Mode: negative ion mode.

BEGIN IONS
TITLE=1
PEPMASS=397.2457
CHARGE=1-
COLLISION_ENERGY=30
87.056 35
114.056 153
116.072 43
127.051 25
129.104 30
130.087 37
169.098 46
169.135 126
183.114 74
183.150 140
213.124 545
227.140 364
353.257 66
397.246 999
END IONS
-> [M-H]- of C19H34N4O5; a weak lead is CCC(C)C(NC(=O)C1CCCN1C(=O)C(NC(=O)C(C)N)C(C)C)C(=O)O or something close to it. Class: Polypeptides. Estimated probability 0.52. Retention 208 s.
Assigned peaks: 397.246 = C19H33N4O5- precursor; 227.140 = C11H19N2O3- (loss of C8H14N2O2); 213.124 = C10H17N2O3- (loss of C9H16N2O2); 183.150 = C10H19N2O-; 183.114 = C9H15N2O2-; 169.135 = C9H17N2O-; 169.098 = C8H13N2O2-; 130.087 = C6H12NO2-; 129.104 = C6H13N2O-; 127.051 = C5H7N2O2-; 116.072 = C5H10NO2-; 114.056 = C5H8NO2-; 87.056 = C3H7N2O-
Candidates for C19H34N4O5 [M-H]-, with the chance of each: CCC(C)C(NC(=O)C1CCCN1C(=O)C(NC(=O)C(C)N)C(C)C)C(=O)O: 7%; CCC(C)C(NC(=O)C(C)N)C(=O)N1CCCC1C(=O)NC(C(=O)O)C(C)C (in silico): 4%; CCC(C)C(N)C(=O)NC(C)C(=O)N1CCCC1C(=O)NC(C(=O)O)C(C)C (in silico): 3%; other: 86%

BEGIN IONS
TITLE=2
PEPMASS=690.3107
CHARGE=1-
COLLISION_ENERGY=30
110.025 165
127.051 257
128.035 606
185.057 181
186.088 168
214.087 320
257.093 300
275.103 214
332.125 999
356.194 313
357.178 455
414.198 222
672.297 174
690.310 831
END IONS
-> Formula candidates: C38H43F3N5O2S- (100% of fragment height). Top candidate: [M-H]- of C38H44F3N5O2S. If C38H43F3N5O2S-: fragments: 672.297 C38H41F3N5OS-, 275.103 C12H17F2N2OS-, 257.093 C12H15F2N2S-, 214.087 C13H12NO2-, 186.088 C5H14F2N3S-, 185.057 C5H11F2N2OS-, 128.035 C3H8F2NS-, 127.051 C5H7N2O2-, 110.025 C5H4NO2-. Retention 206 s.

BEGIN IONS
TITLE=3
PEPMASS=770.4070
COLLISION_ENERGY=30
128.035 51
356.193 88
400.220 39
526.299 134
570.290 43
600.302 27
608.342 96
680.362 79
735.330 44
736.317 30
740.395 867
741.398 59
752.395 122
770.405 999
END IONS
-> Mass differences fit H2O to 752.395, CH2O to 740.395. Low-mass fragments fit 128.035 C5H6NO3-. Retention 208 s.

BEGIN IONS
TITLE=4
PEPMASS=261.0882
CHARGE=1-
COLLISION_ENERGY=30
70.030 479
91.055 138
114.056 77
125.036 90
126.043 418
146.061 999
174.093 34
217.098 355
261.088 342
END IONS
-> [M-H]- of C13H14N2O4; a weak lead is O=C(O)CC1NC(=O)C(Cc2ccccc2)NC1=O or something close to it. Class: Carboxylic acids and derivatives. Estimated probability 0.65. Retention 205 s.
Assigned peaks: 261.088 = C13H13N2O4- precursor; 217.098 = C12H13N2O2- (loss of CO2); 146.061 = C9H8NO- (loss of C4H5NO3); 126.043 = C5H6N2O2-•; 125.036 = C5H5N2O2- (loss of C8H8O2); 114.056 = C5H8NO2- (loss of C8H5NO2); 91.055 = C7H7- (loss of C6H6N2O4); 70.030 = C3H4NO- (loss of C10H9NO3)
Candidates for C13H14N2O4 [M-H]-, with the chance of each: O=C(O)CC1NC(=O)C(Cc2ccccc2)NC1=O: 65%; 6-amino-3-benzyl-1,4-oxazocane-2,5,8-trione, NC1CC(=O)OC(=O)C(Cc2ccccc2)NC1=O: 5%; other: 30%

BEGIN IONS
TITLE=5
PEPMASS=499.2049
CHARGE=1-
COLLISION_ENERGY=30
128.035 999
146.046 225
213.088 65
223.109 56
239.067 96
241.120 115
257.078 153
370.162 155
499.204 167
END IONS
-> Ion C21H31N4O10-, likely [M-H]- of C21H32N4O10; structure open. Estimated probability 0.90. Retention 203 s.
Assigned peaks: 499.204 = C21H31N4O10- precursor; 370.162 = C16H24N3O7- (loss of C5H7NO3); 257.078 = C10H13N2O6-; 241.120 = C11H17N2O4-; 239.067 = C10H11N2O5-; 223.109 = C11H15N2O3-; 213.088 = C9H13N2O4-; 146.046 = C5H8NO4-; 128.035 = C5H6NO3-
Candidates for C21H32N4O10 [M-H]-, with the chance of each: CCC(C)C(NC(=O)C1CCC(=O)N1)C(=O)NC(CCC(=O)O)C(=O)NC(CCC(=O)O)C(=O)O (in silico): 9%; CC(C)CC(NC(=O)C1CCC(=O)N1)C(=O)NC(CCC(=O)O)C(=O)NC(CCC(=O)O)C(=O)O (in silico): 8%; other: 83%

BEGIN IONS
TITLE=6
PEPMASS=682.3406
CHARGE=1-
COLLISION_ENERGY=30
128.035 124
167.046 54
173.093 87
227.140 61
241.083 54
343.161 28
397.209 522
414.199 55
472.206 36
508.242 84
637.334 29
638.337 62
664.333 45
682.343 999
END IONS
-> Low-mass fragments fit 173.093 C7H13N2O3-, 128.035 C5H6NO3-. Retention 204 s.

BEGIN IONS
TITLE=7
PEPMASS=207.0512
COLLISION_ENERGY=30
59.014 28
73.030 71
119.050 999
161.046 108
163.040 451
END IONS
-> Tentative composition C7H11O7-. Some main peaks are unassigned, so the spectrum may be mixed. The spectrum may be mixed. Retention 210 s.

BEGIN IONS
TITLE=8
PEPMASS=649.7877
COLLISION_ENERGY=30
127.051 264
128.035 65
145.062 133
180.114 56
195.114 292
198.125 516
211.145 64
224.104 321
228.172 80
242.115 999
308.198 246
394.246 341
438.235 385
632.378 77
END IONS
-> Low-mass fragments fit 145.062 C5H9N2O3-, 128.035 C5H6NO3-, 127.051 C5H7N2O2-. The spectrum may be mixed. Retention 208 s.

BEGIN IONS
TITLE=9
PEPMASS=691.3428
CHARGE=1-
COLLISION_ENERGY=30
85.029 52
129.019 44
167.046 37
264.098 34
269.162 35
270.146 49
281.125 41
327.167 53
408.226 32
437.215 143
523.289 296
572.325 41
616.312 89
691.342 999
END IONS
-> Tentative composition C31H47N8O10-. Estimated probability 0.68. Retention 209 s.
Assigned peaks: 691.342 = C31H47N8O10- precursor; 523.289 = C24H39N6O7- (loss of C7H8N2O3); 408.226 = C19H30N5O5-; 270.146 = C12H20N3O4-; 269.162 = C12H21N4O3-; 264.098 = C12H14N3O4-; 167.046 = C7H7N2O3-; 129.019 = C5H5O4-; 85.029 = C4H5O2-

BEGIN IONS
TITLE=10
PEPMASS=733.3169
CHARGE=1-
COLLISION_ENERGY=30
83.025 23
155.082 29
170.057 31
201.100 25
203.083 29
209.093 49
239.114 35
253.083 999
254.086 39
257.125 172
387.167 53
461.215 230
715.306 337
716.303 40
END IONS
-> Ion C32H45N8O12-, likely [M-H]- of C32H46N8O12; structure open. Estimated probability 0.74. Retention 203 s.
Assigned peaks: 715.306 = C32H43N8O11- (loss of H2O); 387.167 = C19H23N4O5-; 257.125 = C10H17N4O4-; 253.083 = C11H13N2O5-; 209.093 = C10H13N2O3-

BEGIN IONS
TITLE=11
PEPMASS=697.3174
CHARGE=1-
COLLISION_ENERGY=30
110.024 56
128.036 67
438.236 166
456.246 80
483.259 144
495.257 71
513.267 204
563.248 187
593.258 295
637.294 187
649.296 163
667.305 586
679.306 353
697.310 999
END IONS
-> Mass differences fit H2O to 679.306. Low-mass fragments fit 110.024 C5H4NO2-. Retention 204 s.

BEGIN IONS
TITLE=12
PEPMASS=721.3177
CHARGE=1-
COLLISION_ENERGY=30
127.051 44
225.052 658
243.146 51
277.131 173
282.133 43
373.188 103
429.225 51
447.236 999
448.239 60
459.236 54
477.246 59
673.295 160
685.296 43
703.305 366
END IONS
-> Ion C31H45N8O12-, likely [M-H]- of C31H46N8O12; structure open. Estimated probability 0.84. Retention 210 s.
Assigned peaks: 703.305 = C31H43N8O11- (loss of H2O); 685.296 = C31H41N8O10- (loss of 2 H2O); 673.295 = C30H41N8O10- (loss of CH4O2); 459.236 = C22H31N6O5-; 373.188 = C19H25N4O4-; 277.131 = C13H17N4O3-; 243.146 = C10H19N4O3-; 225.052 = C9H9N2O5-; 127.051 = C5H7N2O2-

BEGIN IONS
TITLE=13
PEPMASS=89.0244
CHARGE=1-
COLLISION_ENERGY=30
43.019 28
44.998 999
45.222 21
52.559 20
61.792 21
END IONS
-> The ion is C3H5O3-. A better scan would help confirm this. Estimated probability 0.98. Retention 207 s.
Assigned peaks: 44.998 = CHO2- (loss of C2H4O)

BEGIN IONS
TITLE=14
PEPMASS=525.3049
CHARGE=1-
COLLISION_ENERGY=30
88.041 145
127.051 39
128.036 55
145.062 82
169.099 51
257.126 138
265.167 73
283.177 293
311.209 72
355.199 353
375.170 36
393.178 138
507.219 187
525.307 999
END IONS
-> Low-mass fragments fit 127.051 C5H7N2O2-, 88.041 C3H6NO2-. Retention 209 s.

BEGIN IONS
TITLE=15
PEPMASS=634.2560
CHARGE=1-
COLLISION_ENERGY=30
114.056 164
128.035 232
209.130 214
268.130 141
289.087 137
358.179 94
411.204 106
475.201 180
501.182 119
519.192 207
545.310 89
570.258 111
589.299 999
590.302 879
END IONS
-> Ion C29H40N5O9S-, likely [M-H]- of C29H41N5O9S; structure open. Some main peaks are unassigned, so the spectrum may be mixed. Retention 210 s.

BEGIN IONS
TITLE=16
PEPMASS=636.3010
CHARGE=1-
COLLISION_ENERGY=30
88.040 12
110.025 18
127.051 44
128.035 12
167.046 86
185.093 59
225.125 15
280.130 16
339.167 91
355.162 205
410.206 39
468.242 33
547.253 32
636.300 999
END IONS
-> Tentative composition C28H42N7O10-. Estimated probability 0.53. Retention 203 s.
Assigned peaks: 636.300 = C28H42N7O10- precursor; 547.253 = C25H35N6O8- (loss of C3H7NO2); 468.242 = C16H34N7O9- (loss of C12H8O); 355.162 = C15H23N4O6-; 339.167 = C15H23N4O5-; 280.130 = C13H18N3O4-; 225.125 = C11H17N2O3-; 185.093 = C8H13N2O3-; 167.046 = C7H7N2O3-; 128.035 = C5H6NO3-; 127.051 = C5H7N2O2-; 110.025 = C5H4NO2-; 88.040 = C3H6NO2-

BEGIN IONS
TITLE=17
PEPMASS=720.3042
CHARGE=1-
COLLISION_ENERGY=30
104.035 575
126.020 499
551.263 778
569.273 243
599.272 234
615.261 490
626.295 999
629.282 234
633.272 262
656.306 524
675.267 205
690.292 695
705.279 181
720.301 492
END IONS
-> Tentative composition C32H46N7O10S-. Estimated probability 0.59. Retention 204 s.
Assigned peaks: 720.301 = C32H46N7O10S- precursor; 705.279 = C31H43N7O10S-•; 690.292 = C31H44N7O9S- (loss of CH2O); 656.306 = C31H42N7O9- (loss of CH4OS); 633.272 = C29H41N6O8S- (loss of C3H5NO2); 629.282 = C31H41N4O10- (loss of CH5N3S); 626.295 = C30H40N7O8- (loss of C2H6O2S); 615.261 = C29H39N6O7S- (loss of C3H7NO3); 599.272 = C30H39N4O9- (loss of C2H7N3OS); 569.273 = C28H37N6O7- (loss of C4H9NO3S); 126.020 = C5H4NO3-; 104.035 = C3H6NO3-

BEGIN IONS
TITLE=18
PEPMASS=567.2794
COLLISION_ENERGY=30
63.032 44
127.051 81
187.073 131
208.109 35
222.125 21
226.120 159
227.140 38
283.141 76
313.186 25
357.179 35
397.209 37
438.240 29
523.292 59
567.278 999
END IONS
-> Ion C25H39N6O9-, likely [M-H]- of C25H40N6O9; structure open. Estimated probability 0.85. Retention 210 s.
Assigned peaks: 567.278 = C25H39N6O9- precursor; 397.209 = C18H29N4O6- (loss of C7H10N2O3); 357.179 = C17H27NO7-•; 313.186 = C13H29O8-; 227.140 = C11H19N2O3-; 226.120 = C10H16N3O3-; 222.125 = C11H16N3O2-; 208.109 = C10H14N3O2-; 187.073 = C7H11N2O4-; 127.051 = C5H7N2O2-

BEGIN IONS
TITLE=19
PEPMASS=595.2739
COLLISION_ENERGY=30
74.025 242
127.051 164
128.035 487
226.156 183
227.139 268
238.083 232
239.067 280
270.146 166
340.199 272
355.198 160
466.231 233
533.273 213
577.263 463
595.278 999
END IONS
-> Formula candidates: C26H39N6O10- (96% of fragment height). If C26H39N6O10-: fragments: 577.263 C26H37N6O9-, 533.273 C25H37N6O7-, 466.231 C21H32N5O7-, 340.199 C15H26N5O4-, 270.146 C12H20N3O4-, 239.067 C10H11N2O5-, 238.083 C10H12N3O4-, 226.156 C11H20N3O2-, 128.035 C5H6NO3-, 127.051 C5H7N2O2-, 74.025 C2H4NO2-. Mass differences fit H2O to 577.263, C5H7NO3 to 466.231. Retention 205 s.

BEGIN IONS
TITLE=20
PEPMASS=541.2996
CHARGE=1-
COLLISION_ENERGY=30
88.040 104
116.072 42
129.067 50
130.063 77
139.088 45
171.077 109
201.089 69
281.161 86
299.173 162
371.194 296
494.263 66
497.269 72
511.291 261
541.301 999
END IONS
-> Ion C24H41N6O8-, likely [M-H]- of C24H42N6O8; structure open. Estimated probability 0.81. Retention 208 s.
Assigned peaks: 541.301 = C24H41N6O8- precursor; 494.263 = C23H36N5O7- (loss of CH5NO); 371.194 = C16H27N4O6- (loss of C8H14N2O2); 281.161 = C12H25O7-; 171.077 = C7H11N2O3-; 139.088 = C7H11N2O-; 130.063 = C4H8N3O2-; 129.067 = C5H9N2O2-; 116.072 = C5H10NO2-; 88.040 = C3H6NO2-

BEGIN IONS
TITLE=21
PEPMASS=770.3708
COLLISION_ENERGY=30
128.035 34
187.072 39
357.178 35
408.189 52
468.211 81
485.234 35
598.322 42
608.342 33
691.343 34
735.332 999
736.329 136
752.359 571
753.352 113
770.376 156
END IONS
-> Mass differences fit H2O to 752.359, H2O + NH3 to 735.332. Retention 203 s.

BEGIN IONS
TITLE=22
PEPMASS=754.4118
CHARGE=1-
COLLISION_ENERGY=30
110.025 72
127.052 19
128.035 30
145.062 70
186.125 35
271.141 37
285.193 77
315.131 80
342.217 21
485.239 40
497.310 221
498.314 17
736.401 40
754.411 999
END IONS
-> Mass differences fit H2O to 736.401. Low-mass fragments fit 145.062 C5H9N2O3-, 128.035 C5H6NO3-, 110.025 C5H4NO2-. Retention 209 s.

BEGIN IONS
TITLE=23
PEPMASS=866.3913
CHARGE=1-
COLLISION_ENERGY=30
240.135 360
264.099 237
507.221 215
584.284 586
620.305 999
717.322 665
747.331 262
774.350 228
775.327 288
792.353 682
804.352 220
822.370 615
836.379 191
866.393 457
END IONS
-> Mass differences fit CH2O to 836.379, C3H9NO2 to 775.327. Retention 203 s.

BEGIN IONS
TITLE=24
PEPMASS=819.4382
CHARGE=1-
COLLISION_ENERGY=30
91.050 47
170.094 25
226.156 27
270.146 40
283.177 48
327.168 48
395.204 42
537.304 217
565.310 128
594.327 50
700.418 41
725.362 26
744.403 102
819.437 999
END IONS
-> Tentative composition C37H59N10O11-. Estimated probability 0.51. Retention 207 s.
Assigned peaks: 819.437 = C37H59N10O11- precursor; 744.403 = C35H54N9O9- (loss of C2H5NO2); 725.362 = C35H49N8O9- (loss of C2H10N2O2); 327.168 = C14H23N4O5-; 283.177 = C13H23N4O3-; 226.156 = C11H20N3O2-; 170.094 = C7H12N3O2-; 91.050 = C2H7N2O2-

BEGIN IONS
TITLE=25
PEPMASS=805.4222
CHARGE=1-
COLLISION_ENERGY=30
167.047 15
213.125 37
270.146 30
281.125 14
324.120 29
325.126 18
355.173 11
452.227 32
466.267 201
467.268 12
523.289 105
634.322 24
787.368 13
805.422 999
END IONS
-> Ion C36H57N10O11-, likely [M-H]- of C36H58N10O11; structure open. Estimated probability 0.78. Retention 203 s.
Assigned peaks: 805.422 = C36H57N10O11- precursor; 452.227 = C19H30N7O6-; 325.126 = C11H21N2O9-; 324.120 = C14H18N3O6-; 281.125 = C12H17N4O4-; 213.125 = C10H17N2O3-; 167.047 = C7H7N2O3-
Candidates for C36H58N10O11 [M-H]-, with the chance of each: CC(C)C(NC(=O)C1CCCN1C(=O)CNC(=O)C(NC(=O)C1CCCN1C(=O)CNC(=O)C(CCC(N)=O)NC(=O)C1CCCN1C(=O)CN)C(C)C)C(=O)O (in silico): 14%; other: 86%

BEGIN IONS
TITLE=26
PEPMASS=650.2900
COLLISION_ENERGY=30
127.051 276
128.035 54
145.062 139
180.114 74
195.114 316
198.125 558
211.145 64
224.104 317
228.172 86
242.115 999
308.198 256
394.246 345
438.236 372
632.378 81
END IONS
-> Formula candidates: C27H40N9O10- (96% of fragment height). Low-mass fragments fit 145.062 C5H9N2O3-, 128.035 C5H6NO3-, 127.051 C5H7N2O2-. The spectrum may be mixed. Retention 208 s.

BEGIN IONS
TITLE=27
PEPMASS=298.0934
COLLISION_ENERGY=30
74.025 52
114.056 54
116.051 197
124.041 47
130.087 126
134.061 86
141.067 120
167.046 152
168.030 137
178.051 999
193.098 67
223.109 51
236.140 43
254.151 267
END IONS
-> Likely N-(4-carboxyphenyl)hexopyranosylamine, O=C(O)c1ccc(NC2OC(CO)C(O)C(O)C2O)cc1 or a close isomer (C13H17NO7, [M-H]-). Estimated probability 0.75. Retention 205 s.
Assigned peaks: 178.051 = C9H8NO3- (loss of C4H8O4); 168.030 = C7H6NO4- (loss of C6H10O3); 134.061 = C8H8NO- (loss of C5H8O6); 130.087 = C6H12NO2- (loss of C7H4O5); 124.041 = C6H6NO2- (loss of C7H10O5); 116.051 = C8H6N- (loss of C5H10O7); 114.056 = C5H8NO2- (loss of C8H8O5); 74.025 = C2H4NO2-
Candidates for C13H17NO7 [M-H]-, with the chance of each: O=C(O)c1ccccc1NC1OC(CO)C(O)C(O)C1O: 7%; N-(4-carboxyphenyl)hexopyranosylamine, O=C(O)c1ccc(NC2OC(CO)C(O)C(O)C2O)cc1: 6%; other: 87%

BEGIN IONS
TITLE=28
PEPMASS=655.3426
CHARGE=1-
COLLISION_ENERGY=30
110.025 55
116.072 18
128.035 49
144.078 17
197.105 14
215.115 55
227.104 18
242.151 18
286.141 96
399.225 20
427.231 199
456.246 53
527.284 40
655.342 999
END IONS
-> Tentative composition C28H47N8O10-. Estimated probability 0.68. Retention 206 s.
Assigned peaks: 655.342 = C28H47N8O10- precursor; 527.284 = C23H39N6O8- (loss of C5H8N2O2); 456.246 = C20H34N5O7- (loss of C8H13N3O3); 286.141 = C12H20N3O5-; 242.151 = C11H20N3O3-; 227.104 = C10H15N2O4-; 215.115 = C8H15N4O3-; 197.105 = C8H13N4O2-; 144.078 = C5H10N3O2-; 128.035 = C5H6NO3-; 116.072 = C5H10NO2-; 110.025 = C5H4NO2-

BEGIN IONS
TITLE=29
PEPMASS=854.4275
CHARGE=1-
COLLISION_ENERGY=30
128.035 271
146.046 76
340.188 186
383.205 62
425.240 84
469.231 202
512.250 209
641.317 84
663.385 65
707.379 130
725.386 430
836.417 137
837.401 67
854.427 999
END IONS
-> Mass differences fit NH3 to 837.401, H2O to 836.417, C5H7NO3 to 725.386. Low-mass fragments fit 146.046 C5H8NO4-, 128.035 C5H6NO3-. Retention 206 s.

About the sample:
Organism: Lacticaseibacillus casei
Instrument: Thermo Orbitrap Exploris 120
Study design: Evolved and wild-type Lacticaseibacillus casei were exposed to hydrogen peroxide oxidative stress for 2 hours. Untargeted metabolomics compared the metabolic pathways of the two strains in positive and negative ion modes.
Sample: medium: MRS; material: bacterial cells; treatment: hydrogen peroxide oxidative stress; dose: 1.5 mM; time: 2 hours; method: negative ion mode, reversed phase; genotype: wild type
Project: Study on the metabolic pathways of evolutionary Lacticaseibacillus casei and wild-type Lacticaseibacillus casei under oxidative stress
